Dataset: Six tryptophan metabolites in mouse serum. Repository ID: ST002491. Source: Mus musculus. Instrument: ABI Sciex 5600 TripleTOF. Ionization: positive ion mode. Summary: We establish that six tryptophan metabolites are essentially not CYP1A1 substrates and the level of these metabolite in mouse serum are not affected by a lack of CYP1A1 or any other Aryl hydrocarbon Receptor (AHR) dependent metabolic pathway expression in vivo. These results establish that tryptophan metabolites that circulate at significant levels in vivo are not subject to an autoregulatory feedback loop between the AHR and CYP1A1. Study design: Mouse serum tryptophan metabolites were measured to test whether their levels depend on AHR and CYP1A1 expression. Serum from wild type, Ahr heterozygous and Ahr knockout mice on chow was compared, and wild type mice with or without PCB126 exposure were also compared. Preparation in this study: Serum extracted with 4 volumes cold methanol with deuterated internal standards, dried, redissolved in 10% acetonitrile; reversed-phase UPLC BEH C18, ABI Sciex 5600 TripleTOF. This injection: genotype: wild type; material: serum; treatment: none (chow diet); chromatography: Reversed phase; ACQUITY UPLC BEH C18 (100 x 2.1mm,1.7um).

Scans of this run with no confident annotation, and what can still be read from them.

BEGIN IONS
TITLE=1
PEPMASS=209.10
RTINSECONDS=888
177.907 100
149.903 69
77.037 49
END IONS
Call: Reads as inorganic or metal-containing ion. This scan alone may not settle the call. Estimated probability 0.78.

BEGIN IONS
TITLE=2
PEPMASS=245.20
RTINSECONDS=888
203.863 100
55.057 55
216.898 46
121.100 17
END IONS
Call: Reads as inorganic or metal-containing ion. This scan alone may not settle the call. Estimated probability 0.78.

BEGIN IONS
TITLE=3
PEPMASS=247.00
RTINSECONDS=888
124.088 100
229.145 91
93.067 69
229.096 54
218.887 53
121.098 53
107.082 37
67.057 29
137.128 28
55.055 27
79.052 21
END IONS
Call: Reads as inorganic or metal-containing ion. This scan alone may not settle the call. Estimated probability 0.78.

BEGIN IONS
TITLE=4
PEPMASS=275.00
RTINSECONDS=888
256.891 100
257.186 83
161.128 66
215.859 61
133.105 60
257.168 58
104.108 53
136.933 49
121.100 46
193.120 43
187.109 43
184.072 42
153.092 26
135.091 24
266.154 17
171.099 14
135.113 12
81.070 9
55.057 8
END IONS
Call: No confident match or formula.

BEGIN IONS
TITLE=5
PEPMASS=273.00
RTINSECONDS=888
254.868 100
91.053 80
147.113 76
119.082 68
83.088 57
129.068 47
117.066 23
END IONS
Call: No annotation.

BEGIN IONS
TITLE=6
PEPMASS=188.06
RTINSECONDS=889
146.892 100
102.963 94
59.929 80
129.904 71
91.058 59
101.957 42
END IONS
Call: Reads as inorganic or metal-containing ion. This scan alone may not settle the call. Estimated probability 0.78.

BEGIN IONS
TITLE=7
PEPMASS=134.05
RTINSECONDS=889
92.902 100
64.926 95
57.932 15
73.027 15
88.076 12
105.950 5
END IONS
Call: Reads as inorganic or metal-containing ion. This scan alone may not settle the call. Estimated probability 0.78.

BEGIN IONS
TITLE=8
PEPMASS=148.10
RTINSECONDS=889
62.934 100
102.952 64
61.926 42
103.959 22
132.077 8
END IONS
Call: Reads as inorganic or metal-containing ion. This scan alone may not settle the call. Estimated probability 0.78.

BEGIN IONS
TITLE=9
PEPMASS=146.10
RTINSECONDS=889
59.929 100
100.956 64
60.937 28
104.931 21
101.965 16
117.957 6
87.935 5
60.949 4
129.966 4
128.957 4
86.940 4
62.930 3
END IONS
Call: Reads as inorganic or metal-containing ion. Estimated probability 0.80.

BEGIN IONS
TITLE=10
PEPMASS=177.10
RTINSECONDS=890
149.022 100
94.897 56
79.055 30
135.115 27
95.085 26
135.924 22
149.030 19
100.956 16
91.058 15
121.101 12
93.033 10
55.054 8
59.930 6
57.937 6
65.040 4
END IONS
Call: Low-mass fragments fit 55.054 C4H7+.

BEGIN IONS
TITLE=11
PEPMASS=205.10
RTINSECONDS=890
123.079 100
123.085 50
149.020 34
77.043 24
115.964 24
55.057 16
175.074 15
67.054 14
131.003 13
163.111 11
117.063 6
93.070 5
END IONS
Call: Low-mass fragments fit 67.054 C5H7+.

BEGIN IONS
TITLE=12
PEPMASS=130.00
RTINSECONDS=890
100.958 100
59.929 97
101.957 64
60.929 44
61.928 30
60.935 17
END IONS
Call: Reads as inorganic or metal-containing ion. Estimated probability 0.80.

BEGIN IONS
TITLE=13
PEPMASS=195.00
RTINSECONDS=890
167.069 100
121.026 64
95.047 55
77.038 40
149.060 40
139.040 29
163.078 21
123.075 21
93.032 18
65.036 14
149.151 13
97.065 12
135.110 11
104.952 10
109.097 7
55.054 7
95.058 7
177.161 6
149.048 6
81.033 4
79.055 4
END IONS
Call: No confident match or formula.

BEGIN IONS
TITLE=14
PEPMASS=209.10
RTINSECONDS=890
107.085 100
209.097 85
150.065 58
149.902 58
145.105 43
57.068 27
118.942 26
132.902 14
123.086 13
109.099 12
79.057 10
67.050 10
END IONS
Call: Reads as inorganic or metal-containing ion. This scan alone may not settle the call. Estimated probability 0.78.

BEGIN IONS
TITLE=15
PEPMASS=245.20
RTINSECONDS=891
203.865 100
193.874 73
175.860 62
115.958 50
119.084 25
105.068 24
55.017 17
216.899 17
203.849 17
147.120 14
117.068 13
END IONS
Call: Reads as inorganic or metal-containing ion. This scan alone may not settle the call. Estimated probability 0.78.

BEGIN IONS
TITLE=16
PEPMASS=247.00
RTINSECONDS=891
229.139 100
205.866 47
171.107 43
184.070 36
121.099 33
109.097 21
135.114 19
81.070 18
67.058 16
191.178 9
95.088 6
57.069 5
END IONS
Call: Reads as inorganic or metal-containing ion. This scan alone may not settle the call. Estimated probability 0.78.
